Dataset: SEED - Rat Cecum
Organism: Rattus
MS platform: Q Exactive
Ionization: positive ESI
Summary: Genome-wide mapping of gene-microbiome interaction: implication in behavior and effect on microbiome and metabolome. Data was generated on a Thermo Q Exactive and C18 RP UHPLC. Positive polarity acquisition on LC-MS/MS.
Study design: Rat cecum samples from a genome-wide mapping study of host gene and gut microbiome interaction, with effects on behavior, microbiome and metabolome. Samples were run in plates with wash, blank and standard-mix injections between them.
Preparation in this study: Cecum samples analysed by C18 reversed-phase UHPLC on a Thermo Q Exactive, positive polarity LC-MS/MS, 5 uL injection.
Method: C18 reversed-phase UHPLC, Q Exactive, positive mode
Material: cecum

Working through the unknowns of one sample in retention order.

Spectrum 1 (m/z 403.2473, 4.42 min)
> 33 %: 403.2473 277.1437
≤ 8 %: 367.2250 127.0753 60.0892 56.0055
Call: Best ion formula, uncertain: C24H35O5+.
Peak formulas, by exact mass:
  403.2473 precursor
  277.1437 C16H21O4+ (loss of C8H14O)
  127.0753 C7H11O2+
Chance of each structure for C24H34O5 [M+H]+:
  Lucidone A, CC(=O)C1CC(=O)C2(C)C3=C(C(=O)CC12C)C1(C)CCC(O)C(C)(C)C1CC3O 13%
  CC(CCC(=O)O)C1CCC2C3CCC4CC(=O)C(=O)C(=O)C4(C)C3CCC12C 5%
  C=C(C)C1CCC(C)(O)C1C1=C(O)C(=C(O)C(C)C)C(=O)C(CC=C(C)C)C1=O 3%
  something else 79%

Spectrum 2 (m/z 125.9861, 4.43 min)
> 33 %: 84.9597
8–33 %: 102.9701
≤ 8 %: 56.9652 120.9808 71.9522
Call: Probably not a sample metabolite as such: calcium adduct ion, CaC3H4NO2+.

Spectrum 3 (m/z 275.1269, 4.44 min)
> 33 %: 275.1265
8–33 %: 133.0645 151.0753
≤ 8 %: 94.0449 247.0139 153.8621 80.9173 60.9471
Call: Best ion formula, uncertain: C16H19O4+.

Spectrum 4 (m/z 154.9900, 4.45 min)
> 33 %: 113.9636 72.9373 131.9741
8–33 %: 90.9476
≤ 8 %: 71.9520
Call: Reads as inorganic or metal-containing ion.

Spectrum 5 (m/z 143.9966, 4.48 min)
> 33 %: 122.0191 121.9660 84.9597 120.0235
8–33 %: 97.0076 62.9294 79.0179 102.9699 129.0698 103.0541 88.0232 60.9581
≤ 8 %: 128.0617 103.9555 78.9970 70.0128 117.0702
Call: Reads as inorganic or metal-containing ion. A better scan would help confirm this.

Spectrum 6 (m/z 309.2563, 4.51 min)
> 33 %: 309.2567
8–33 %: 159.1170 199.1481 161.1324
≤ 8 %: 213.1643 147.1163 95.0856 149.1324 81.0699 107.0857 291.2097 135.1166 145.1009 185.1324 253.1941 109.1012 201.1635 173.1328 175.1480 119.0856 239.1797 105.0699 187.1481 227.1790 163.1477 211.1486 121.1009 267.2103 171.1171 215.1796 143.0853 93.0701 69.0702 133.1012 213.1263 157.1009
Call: Best ion formula, uncertain: C23H33+. This ion alone may not settle the call.
Peak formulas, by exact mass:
  309.2567 precursor
  267.2103 C20H27+ (loss of C3H6)
  253.1941 C19H25+ (loss of C4H8)
  239.1797 C18H23+ (loss of C5H10)
  227.1790 C17H23+ (loss of C6H10)
  215.1796 C16H23+ (loss of C7H10)
  213.1643 C16H21+ (loss of C7H12)
  211.1486 C16H19+ (loss of C7H14)
  201.1635 C15H21+ (loss of C8H12)
  199.1481 C15H19+ (loss of C8H14)
  187.1481 C14H19+ (loss of C9H14)
  185.1324 C14H17+ (loss of C9H16)
  175.1480 C13H19+ (loss of C10H14)
  173.1328 C13H17+ (loss of C10H16)
  171.1171 C13H15+ (loss of C10H18)
  163.1477 C12H19+ (loss of C11H14)
  161.1324 C12H17+ (loss of C11H16)
  159.1170 C12H15+ (loss of C11H18)
  157.1009 C12H13+ (loss of C11H20)
  149.1324 C11H17+ (loss of C12H16)
  147.1163 C11H15+ (loss of C12H18)
  145.1009 C11H13+ (loss of C12H20)
  143.0853 C11H11+ (loss of C12H22)
  135.1166 C10H15+ (loss of C13H18)
  133.1012 C10H13+ (loss of C13H20)
  121.1009 C9H13+ (loss of C14H20)
  119.0856 C9H11+ (loss of C14H22)
  109.1012 C8H13+
  107.0857 C8H11+
  105.0699 C8H9+
  95.0856 C7H11+
  93.0701 C7H9+
  81.0699 C6H9+
  69.0702 C5H9+

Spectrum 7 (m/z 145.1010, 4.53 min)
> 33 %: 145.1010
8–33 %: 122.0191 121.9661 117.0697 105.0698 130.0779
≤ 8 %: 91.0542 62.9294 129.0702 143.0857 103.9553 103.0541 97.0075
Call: Composition C11H13+; not identified further. A better scan would help confirm this.

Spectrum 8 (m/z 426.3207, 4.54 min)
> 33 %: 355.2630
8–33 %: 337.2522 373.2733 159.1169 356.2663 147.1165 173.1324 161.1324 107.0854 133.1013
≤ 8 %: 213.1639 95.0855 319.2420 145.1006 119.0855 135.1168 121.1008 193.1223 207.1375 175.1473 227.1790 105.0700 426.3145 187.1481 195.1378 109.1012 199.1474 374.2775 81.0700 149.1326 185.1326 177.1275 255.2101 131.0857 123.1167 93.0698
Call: Likely Muricholic acid, CC(CCC(=O)O)C1CCC2C3C(O)C(O)C4CC(O)CCC4(C)C3CCC12C (C24H40O5, [M+NH4]+). Likely class: Steroids and steroid derivatives.
Peak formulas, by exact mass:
  373.2733 C24H37O3+ (loss of 2 H2O + NH3)
  355.2630 C24H35O2+ (loss of H9NO3)
  337.2522 C24H33O+ (loss of H11NO4)
  227.1790 C17H23+ (loss of C7H21NO5)
  213.1639 C16H21+
  207.1375 C13H19O2+
  199.1474 C15H19+
  195.1378 C12H19O2+
  193.1223 C12H17O2+
  187.1481 C14H19+
  185.1326 C14H17+
  177.1275 C12H17O+
  175.1473 C13H19+
  173.1324 C13H17+
  161.1324 C12H17+
  159.1169 C12H15+
  149.1326 C11H17+
  147.1165 C11H15+
  145.1006 C11H13+
  135.1168 C10H15+
  133.1013 C10H13+
  131.0857 C10H11+
  121.1008 C9H13+
  119.0855 C9H11+
  109.1012 C8H13+
  107.0854 C8H11+
  105.0700 C8H9+
  95.0855 C7H11+
  81.0700 C6H9+
Chance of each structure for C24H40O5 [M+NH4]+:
  Muricholic acid, CC(CCC(=O)O)C1CCC2C3C(O)C(O)C4CC(O)CCC4(C)C3CCC12C 73%
  CC(CCC(=O)O)C1CCC2C3C(O)CC4CC(O)CCC4(C)C3C(O)CC12C 5%
  something else 22%

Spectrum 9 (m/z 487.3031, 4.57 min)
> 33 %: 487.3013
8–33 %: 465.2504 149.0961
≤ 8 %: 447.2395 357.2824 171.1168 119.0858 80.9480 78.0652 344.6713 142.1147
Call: By mass alone: 171.1168 C13H15+, 149.0961 C10H13O+, 119.0858 C9H11+. No confident formula. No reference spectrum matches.

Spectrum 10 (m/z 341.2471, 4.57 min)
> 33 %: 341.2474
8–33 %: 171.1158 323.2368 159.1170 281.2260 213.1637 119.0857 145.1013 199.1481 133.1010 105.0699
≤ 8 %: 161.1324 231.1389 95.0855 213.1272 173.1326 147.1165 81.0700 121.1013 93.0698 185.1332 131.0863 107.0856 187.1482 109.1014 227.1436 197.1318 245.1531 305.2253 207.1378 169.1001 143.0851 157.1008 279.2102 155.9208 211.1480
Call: Likely formula C23H36O4 ([M+H-2H2O]+, ion C23H33O2+). Likely class: Steroids and steroid derivatives.
Peak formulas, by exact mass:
  341.2474 precursor
  323.2368 C23H31O+ (loss of H2O)
  305.2253 C23H29+ (loss of 2 H2O)
  281.2260 C21H29+ (loss of C2H4O2)
  279.2102 C21H27+ (loss of C2H6O2)
  245.1531 C16H21O2+ (loss of C7H12)
  227.1436 C16H19O+ (loss of C7H14O)
  213.1637 C16H21+ (loss of C7H12O2)
  213.1272 C15H17O+ (loss of C8H16O)
  211.1480 C16H19+ (loss of C7H14O2)
  207.1378 C13H19O2+ (loss of C10H14)
  199.1481 C15H19+ (loss of C8H14O2)
  197.1318 C15H17+ (loss of C8H16O2)
  187.1482 C14H19+ (loss of C9H14O2)
  185.1332 C14H17+ (loss of C9H16O2)
  173.1326 C13H17+ (loss of C10H16O2)
  171.1158 C13H15+ (loss of C10H18O2)
  161.1324 C12H17+ (loss of C11H16O2)
  159.1170 C12H15+ (loss of C11H18O2)
  157.1008 C12H13+ (loss of C11H20O2)
  147.1165 C11H15+ (loss of C12H18O2)
  145.1013 C11H13+ (loss of C12H20O2)
  143.0851 C11H11+ (loss of C12H22O2)
  133.1010 C10H13+
  131.0863 C10H11+
  121.1013 C9H13+
  119.0857 C9H11+
  109.1014 C8H13+
  107.0856 C8H11+
  105.0699 C8H9+
  95.0855 C7H11+
  93.0698 C7H9+
  81.0700 C6H9+
Chance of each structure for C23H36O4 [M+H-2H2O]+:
  CC(CC(=O)O)C1CCC2C3C=CC4CC(O)CCC4(C)C3CC(O)C12C 8%
  CC(CC(=O)O)C1C=CC2C3C(O)CC4CC(O)CCC4(C)C3CCC12C (in silico) 3%
  something else 89%

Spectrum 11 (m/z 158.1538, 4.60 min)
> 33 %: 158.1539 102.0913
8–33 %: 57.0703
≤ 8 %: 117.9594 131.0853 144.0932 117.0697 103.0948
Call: Likely formula C9H19NO ([M+H]+, ion C9H20NO+). A better scan would help confirm this.
Peak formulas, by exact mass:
  158.1539 precursor
  102.0913 C5H12NO+ (loss of C4H8)
  57.0703 C4H9+ (loss of C5H11NO)

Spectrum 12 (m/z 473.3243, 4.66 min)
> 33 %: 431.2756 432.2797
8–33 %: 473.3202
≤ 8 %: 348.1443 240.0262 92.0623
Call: Best ion formula, uncertain: C29H45O5+. A better scan would help confirm this.

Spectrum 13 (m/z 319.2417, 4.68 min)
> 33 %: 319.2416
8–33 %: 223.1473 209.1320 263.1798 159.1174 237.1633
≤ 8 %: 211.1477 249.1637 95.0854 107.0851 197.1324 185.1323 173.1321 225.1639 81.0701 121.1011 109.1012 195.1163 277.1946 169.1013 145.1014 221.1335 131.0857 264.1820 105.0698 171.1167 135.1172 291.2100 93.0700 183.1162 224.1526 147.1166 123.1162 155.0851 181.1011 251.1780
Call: Best ion formula, uncertain: C24H31+.
Peak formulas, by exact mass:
  319.2416 precursor
  291.2100 C22H27+ (loss of C2H4)
  277.1946 C21H25+ (loss of C3H6)
  263.1798 C20H23+ (loss of C4H8)
  249.1637 C19H21+ (loss of C5H10)
  237.1633 C18H21+ (loss of C6H10)
  225.1639 C17H21+ (loss of C7H10)
  223.1473 C17H19+ (loss of C7H12)
  211.1477 C16H19+ (loss of C8H12)
  209.1320 C16H17+ (loss of C8H14)
  197.1324 C15H17+ (loss of C9H14)
  195.1163 C15H15+ (loss of C9H16)
  185.1323 C14H17+ (loss of C10H14)
  183.1162 C14H15+ (loss of C10H16)
  181.1011 C14H13+ (loss of C10H18)
  173.1321 C13H17+ (loss of C11H14)
  171.1167 C13H15+ (loss of C11H16)
  169.1013 C13H13+ (loss of C11H18)
  159.1174 C12H15+ (loss of C12H16)
  155.0851 C12H11+ (loss of C12H20)
  147.1166 C11H15+ (loss of C13H16)
  145.1014 C11H13+ (loss of C13H18)
  135.1172 C10H15+ (loss of C14H16)
  131.0857 C10H11+ (loss of C14H20)
  123.1162 C9H15+ (loss of C15H16)
  121.1011 C9H13+ (loss of C15H18)
  109.1012 C8H13+
  107.0851 C8H11+
  105.0698 C8H9+
  95.0854 C7H11+
  93.0700 C7H9+
  81.0701 C6H9+

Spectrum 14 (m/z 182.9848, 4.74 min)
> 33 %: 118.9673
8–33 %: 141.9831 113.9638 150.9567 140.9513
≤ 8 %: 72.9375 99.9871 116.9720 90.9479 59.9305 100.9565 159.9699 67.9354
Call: Reads as inorganic or metal-containing ion.

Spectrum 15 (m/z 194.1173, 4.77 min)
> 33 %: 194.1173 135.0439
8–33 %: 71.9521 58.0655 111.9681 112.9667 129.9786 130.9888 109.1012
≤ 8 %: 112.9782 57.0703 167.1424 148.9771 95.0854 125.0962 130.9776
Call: Likely formula C11H16NO2 ([M]+, ion C11H16NO2+).
Peak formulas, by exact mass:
  194.1173 precursor
  135.0439 C8H7O2+ (loss of C3H9N)
  109.1012 C8H13+ (loss of C3H3NO2)
  95.0854 C7H11+ (loss of C4H5NO2)
  58.0655 C3H8N+ (loss of C8H8O2)
  57.0703 C4H9+ (loss of C7H7NO2)
Chance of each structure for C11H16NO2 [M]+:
  (4-carboxyphenyl)methyl-trimethylazanium, C[N+](C)(C)Cc1ccc(C(=O)O)cc1 48%
  (3-carboxyphenyl)methyl-trimethylazanium, C[N+](C)(C)Cc1cccc(C(=O)O)c1 3%
  something else 49%

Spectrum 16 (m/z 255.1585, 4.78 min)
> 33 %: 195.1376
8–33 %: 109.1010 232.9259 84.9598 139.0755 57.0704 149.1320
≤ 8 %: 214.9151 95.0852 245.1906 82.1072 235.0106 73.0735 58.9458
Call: Likely formula C14H22O4 ([M+H]+, ion C14H23O4+).
Peak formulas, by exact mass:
  195.1376 C12H19O2+ (loss of C2H4O2)
  149.1320 C11H17+ (loss of C3H6O4)
  139.0755 C8H11O2+ (loss of C6H12O2)
  109.1010 C8H13+ (loss of C6H10O4)
  95.0852 C7H11+ (loss of C7H12O4)
  57.0704 C4H9+ (loss of C10H14O4)
